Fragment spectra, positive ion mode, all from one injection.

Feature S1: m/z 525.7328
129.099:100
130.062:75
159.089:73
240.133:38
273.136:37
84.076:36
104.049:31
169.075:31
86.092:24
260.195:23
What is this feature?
Fragments with one fitting formula: 104.049 C7H6N+. Formula: undetermined. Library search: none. Observed at 4.0 min.

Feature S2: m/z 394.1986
201.123:100 C9H17N2O3+
120.077:39
86.092:34
156.099:18
141.100:9
138.088:9 C3H12N3O3+
166.081:8 C4H12N3O4+
183.112:7 C9H15N2O2+
88.036:6
184.096:6 C9H14NO3+
What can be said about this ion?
[M+H]+ of C19H27N3O6; a weak lead is Asp-Ile-Phe, CCC(C)C(NC(=O)C(N)CC(=O)O)C(=O)NC(Cc1ccccc1)C(=O)O or something close to it. Class: Polypeptides. Observed at 4.0 min.
Ranked candidates for C19H27N3O6 [M+H]+: Asp-Ile-Phe, CCC(C)C(NC(=O)C(N)CC(=O)O)C(=O)NC(Cc1ccccc1)C(=O)O 51%; Asp-Leu-Phe, CC(C)CC(NC(=O)C(N)CC(=O)O)C(=O)NC(Cc1ccccc1)C(=O)O 7%; none of these 42%

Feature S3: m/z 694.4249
251.150:100 C12H19N4O2+
361.200:81
223.155:78 C11H19N4O+
110.068:59
379.209:47
492.297:39
694.425:37 C32H56N9O8+ (precursor)
242.150:28 C11H20N3O3+
229.119:27
187.107:25 C8H15N2O3+
Annotation?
Likely formula C32H55N9O8 ([M+H]+, ion C32H56N9O8+). Observed at 4.1 min.

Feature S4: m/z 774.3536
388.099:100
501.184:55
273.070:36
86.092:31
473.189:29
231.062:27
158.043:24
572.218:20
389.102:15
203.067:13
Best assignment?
Formula: undetermined. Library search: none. Observed at 4.3 min.

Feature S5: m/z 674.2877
120.078:100
159.090:68
136.073:61
130.062:42
86.092:26
70.060:25
251.120:22 C13H19N2OS+
112.084:19
115.083:17
170.058:16
Identity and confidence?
Likely formula C32H43N5O9S ([M+H]+, ion C32H44N5O9S+). Class: Carboxylic acids and derivatives. This scan alone may not settle the call. Observed at 4.3 min.
Ranked candidates for C32H43N5O9S [M+H]+: CSCCC(N)C(=O)NC(Cc1ccccc1)C(=O)NC(CCC(=O)O)C(=O)NC(C(=O)NC(Cc1ccccc1)C(=O)O)C(C)O (in silico) 14%; none of these 86%

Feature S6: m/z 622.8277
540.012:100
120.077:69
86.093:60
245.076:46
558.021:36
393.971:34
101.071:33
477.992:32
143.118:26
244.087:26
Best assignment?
Fragments with one fitting formula: 143.118 C7H15N2O+, 101.071 C4H9N2O+. Formula: undetermined. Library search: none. Observed at 4.3 min.

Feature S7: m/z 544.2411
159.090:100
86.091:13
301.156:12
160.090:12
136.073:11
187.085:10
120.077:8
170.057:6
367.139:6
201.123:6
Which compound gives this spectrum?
Ion formula probably C26H34N5O8+. Observed at 4.5 min.

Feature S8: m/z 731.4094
215.138:100 C10H19N2O3+
242.151:71
370.209:57
259.177:41
517.274:39
86.092:36
362.208:34
276.135:31 C14H18N3O3+
489.281:24
101.067:23
What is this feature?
Likely formula C35H54N8O9 ([M+H]+, ion C35H55N8O9+). Observed at 4.6 min.

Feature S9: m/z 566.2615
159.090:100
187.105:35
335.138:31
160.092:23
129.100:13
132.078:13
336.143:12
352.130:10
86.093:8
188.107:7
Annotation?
Likely formula C29H35N5O7 ([M+H]+, ion C29H36N5O7+). Observed at 4.6 min.

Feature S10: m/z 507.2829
201.123:100 C9H17N2O3+
86.092:48
229.117:30 C10H17N2O4+
202.126:16
166.084:12
279.172:9
141.099:6
156.103:6
120.075:5
183.117:4 C14H15+
Identity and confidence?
[M+H]+ of C25H38N4O7; a weak lead is CC(C)CC(NC(=O)C(NC(=O)C(N)CCC(=O)O)C(C)C)C(=O)NC(Cc1ccccc1)C(=O)O or something close to it. Class: Polypeptides. Observed at 4.6 min.

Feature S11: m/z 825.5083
486.256:100
284.126:43
397.210:42
227.175:28 C12H23N2O2+
487.260:23
199.179:18
599.341:17
369.220:12
155.079:10
398.215:9
Best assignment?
Ion formula probably C39H69N8O11+. Observed at 4.7 min.

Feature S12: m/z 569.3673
201.122:100
229.154:88 C11H21N2O3+
86.092:70
129.099:60
242.149:59 C11H20N3O3+
229.120:51 C11H13N6+
70.059:23
214.157:20 C15H20N+
197.128:17 C10H17N2O2+
228.168:17
Which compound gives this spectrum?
Likely formula C27H48N6O7 ([M+H]+, ion C27H49N6O7+). Observed at 5.3 min.

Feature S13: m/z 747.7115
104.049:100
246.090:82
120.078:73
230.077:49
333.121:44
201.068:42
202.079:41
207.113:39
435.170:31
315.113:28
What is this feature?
Fragments with one fitting formula: 104.049 C7H6N+. Formula: undetermined. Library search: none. Observed at 5.7 min.

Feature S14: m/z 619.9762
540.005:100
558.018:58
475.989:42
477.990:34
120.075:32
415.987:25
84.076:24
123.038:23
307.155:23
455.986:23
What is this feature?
Mass differences fit HPO3 to 540.005. Formula: undetermined. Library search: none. Observed at 5.7 min.

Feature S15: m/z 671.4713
129.100:100
186.122:81
84.076:27
566.432:22 C28H60N3O8+
130.103:12
123.037:11
671.467:11 C33H63N6O8+ (precursor)
86.091:9
453.339:9
268.226:8 C16H30NO2+
What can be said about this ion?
Likely formula C33H62N6O8 ([M+H]+, ion C33H63N6O8+). Class: Polypeptides. Observed at 6.8 min.

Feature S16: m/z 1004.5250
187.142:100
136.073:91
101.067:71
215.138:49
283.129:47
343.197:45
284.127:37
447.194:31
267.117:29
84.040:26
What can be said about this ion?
Formula: undetermined. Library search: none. Observed at 7.2 min.

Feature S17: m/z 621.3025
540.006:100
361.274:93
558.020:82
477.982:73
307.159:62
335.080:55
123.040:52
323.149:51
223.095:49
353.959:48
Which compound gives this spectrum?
Ion formula probably C29H50O12P+. This scan alone may not settle the call. Some main peaks are unassigned, so the spectrum may be mixed. Observed at 7.4 min.

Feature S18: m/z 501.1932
275.143:100
121.061:86
265.159:70
293.155:67
179.085:50
205.065:49
171.080:47 C12H11O+
276.149:47
295.149:44
313.160:33
Identity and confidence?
Likely Fluticasone propionate, CCC(=O)OC1(C(=O)SCF)C(C)CC2C3CC(F)C4=CC(=O)C=CC4(C)C3(F)C(O)CC21C (C25H31F3O5S, [M+H]+). Observed at 7.4 min.
Ranked candidates for C25H31F3O5S [M+H]+: Fluticasone propionate, CCC(=O)OC1(C(=O)SCF)C(C)CC2C3CC(F)C4=CC(=O)C=CC4(C)C3(F)C(O)CC21C 84%; CC1CC2C3CC(F)C4=CC(=O)C=CC4(C)C3(F)C(O)CC2(C)C1(CC(=O)CO)C(=O)SCF 4%; none of these 12%

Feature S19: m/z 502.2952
361.273:100
275.144:92
121.063:60 C6H10NaO+
293.154:59
179.085:53 C14H11+
265.159:50 C19H21O+
107.082:48
119.082:47
205.066:41
105.066:40
Identity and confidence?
Ion formula probably C23H46NNaO7P+. This scan alone may not settle the call. Observed at 7.4 min.

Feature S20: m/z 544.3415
184.072:100 C5H15NO4P+
104.102:32
483.248:27
544.334:13 C28H51NO7P+ (precursor)
86.092:11
185.077:9
123.036:8
484.255:8
124.997:7
146.981:7
What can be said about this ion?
Tentatively the lipid LPC 20:4 (C28H50NO7P, [M+H]+). This scan alone may not settle the call. Observed at 7.5 min.

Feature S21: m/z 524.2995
184.072:100 C5H15NO4P+
339.290:59 C21H39O3+
98.980:17
88.036:14
340.295:12
155.009:11
124.998:9
185.075:9
173.020:9 C3H10O6P+
193.081:5
What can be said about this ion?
Likely formula C24H46NO9P ([M+H]+, ion C24H47NO9P+). This scan alone may not settle the call. Observed at 7.9 min.

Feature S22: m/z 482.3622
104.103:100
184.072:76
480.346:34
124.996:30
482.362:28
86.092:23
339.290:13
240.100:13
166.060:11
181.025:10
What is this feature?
Likely formula C24H52NO6P ([M+H]+, ion C24H53NO6P+). Observed at 8.0 min.

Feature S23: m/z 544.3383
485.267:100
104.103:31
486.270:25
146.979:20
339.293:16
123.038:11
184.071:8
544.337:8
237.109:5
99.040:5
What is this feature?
The ion is C26H52NNaO7P+. Observed at 8.0 min.

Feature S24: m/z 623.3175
283.021:100
623.315:96 C27H53NaO12P+ (precursor)
341.304:62 C21H41O3+
443.259:49 C21H40NaO8+
540.014:49
265.012:35
461.274:33
123.038:28
558.021:26
193.084:23 C9H14NaO3+
Which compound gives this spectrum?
Probably LPI 18:0, C27H53O12P, as [M+Na]+. Observed at 8.4 min.

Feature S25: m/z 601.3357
341.306:100 C21H41O3+
342.308:24
155.008:18
98.980:10
267.266:5 C18H35O+
123.038:5
83.084:4
Identity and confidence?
Tentatively the lipid PI O-18:0 (C27H53O12P, [M+H]+). This ion alone may not settle the call. Observed at 8.4 min.

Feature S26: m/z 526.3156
184.072:100 C5H15NO4P+
104.103:34
341.306:30 C21H41O3+
524.372:11
342.311:10
185.074:6
124.998:6
86.092:6
98.980:4
354.298:4 C21H40NO3+
Best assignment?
Tentatively the lipid LPS 18:0 (C24H48NO9P, [M+H]+). This scan alone may not settle the call. Observed at 8.5 min.

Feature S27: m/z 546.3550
487.281:100 C23H45NaO7P+ (loss of C3H9N)
104.103:39
488.282:24
341.311:23
184.071:22
146.979:18
461.261:14 C21H43NaO7P+ (loss of C5H11N)
546.352:11 C26H54NNaO7P+ (precursor)
123.038:8
137.059:8 C8H9O2+
Best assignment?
Tentatively the lipid LPC 18:0 (C26H54NO7P, [M+Na]+). Observed at 8.5 min.

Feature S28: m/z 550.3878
184.071:100 C9H12O4+•
104.104:40
550.383:20 C28H57NO7P+ (precursor)
124.994:6
258.110:6
86.091:5
123.075:5
185.076:4
237.108:4
367.336:4 C27H43+
What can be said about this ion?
Ion formula probably C28H57NO7P+. This spectrum alone may not be enough to confirm it. Observed at 8.7 min.

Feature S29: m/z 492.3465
320.332:100 C22H42N+
338.343:28
321.337:15
492.344:7 C25H51NO6P+ (precursor)
98.981:7
123.078:6
339.342:5
155.012:5
84.077:5
What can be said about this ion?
Probably LPE O-20:2, C25H50NO6P, as [M+H]+. Observed at 8.8 min.

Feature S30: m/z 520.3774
348.364:100 C24H46N+
366.377:29
349.369:26
155.008:7
520.374:7 C27H55NO6P+ (precursor)
367.378:7
446.340:6 C24H49NO4P+ (loss of C3H6O2)
98.980:6
350.368:5
502.362:5 C27H53NO5P+ (loss of H2O)
Annotation?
Probably LPE O-22:2, C27H54NO6P, as [M+H]+. Observed at 9.6 min.

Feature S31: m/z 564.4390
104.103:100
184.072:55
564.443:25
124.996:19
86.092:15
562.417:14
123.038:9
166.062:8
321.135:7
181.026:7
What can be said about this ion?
The ion is C30H63NO6P+. This scan alone may not settle the call. Some main peaks are unassigned, so the spectrum may be mixed. Observed at 9.7 min.

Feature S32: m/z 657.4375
323.186:100 C18H27O5+
267.122:98 C14H19O5+
527.303:28
415.175:19 C23H27O7+
163.110:18
259.170:17 C17H23O2+
209.080:16 C11H13O4+
107.045:15
471.232:15
123.039:13
Identity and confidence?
Tentatively CC(C)(C)c1cc(CCC(=O)OCC(CO)(CO)COC(=O)CCc2cc(C(C)(C)C)c(O)c(C(C)(C)C)c2)cc(C(C)(C)C)c1O (C39H60O8, [M+H]+). Observed at 9.8 min.
Ranked candidates for C39H60O8 [M+H]+: CC(C)(C)c1cc(CCC(=O)OCC(CO)(CO)COC(=O)CCc2cc(C(C)(C)C)c(O)c(C(C)(C)C)c2)cc(C(C)(C)C)c1O 61%; CC(C)(C)c1cc(CCC(=O)OCC(C)(COC(=O)CCc2cc(C(C)(C)C)c(O)c(C(C)(C)C)c2)C(O)O)cc(C(C)(C)C)c1O 7%; none of these 32%

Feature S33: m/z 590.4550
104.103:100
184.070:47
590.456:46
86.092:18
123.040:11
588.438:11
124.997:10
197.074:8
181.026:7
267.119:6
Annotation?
Ion formula probably C32H65NO6P+. This scan alone may not settle the call. Some main peaks are unassigned, so the spectrum may be mixed. Observed at 9.9 min.

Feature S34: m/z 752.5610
184.072:100 C5H15NO4P+
389.307:22
123.039:18
146.981:16
339.290:13 C21H39O3+
186.077:13
363.301:12 C20H44O3P+
390.309:9
323.150:9
361.277:8
Which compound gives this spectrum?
Likely formula C43H78NO7P ([M+H]+, ion C43H79NO7P+). Class: Glycerophospholipids. Observed at 10.2 min.

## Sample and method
Source: Homo sapiens
Acquired on: maXis
Preparation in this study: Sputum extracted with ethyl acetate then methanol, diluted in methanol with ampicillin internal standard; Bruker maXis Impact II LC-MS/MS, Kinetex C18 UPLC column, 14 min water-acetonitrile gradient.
Sample: clinical group: cystic fibrosis; method: Bruker maXis Impact II, C18 reversed-phase LC-MS/MS; material: sputum; extract: ethyl acetate and methanol
Dataset: Longitudinal CF Sputum Samples
Keywords: Cystic Fibrosis
MassIVE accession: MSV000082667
